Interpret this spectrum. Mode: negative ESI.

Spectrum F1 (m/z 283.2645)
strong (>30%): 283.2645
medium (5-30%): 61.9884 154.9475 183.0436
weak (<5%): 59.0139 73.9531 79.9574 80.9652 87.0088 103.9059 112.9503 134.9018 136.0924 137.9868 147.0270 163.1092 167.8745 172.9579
Ion formula C18H35O2-; adduct and structure open. Eluted at 2.6 min. Energy setting: 77.

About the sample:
Species: Mus musculus
Instrument: Thermo orbitrap exploris 240
Genotype: MBC knockout
Time: 2 h
Treatment: 13C-labelled BCAA (Leu, Ile, Val) tracer
Material: differentiated brown adipocytes
Sample: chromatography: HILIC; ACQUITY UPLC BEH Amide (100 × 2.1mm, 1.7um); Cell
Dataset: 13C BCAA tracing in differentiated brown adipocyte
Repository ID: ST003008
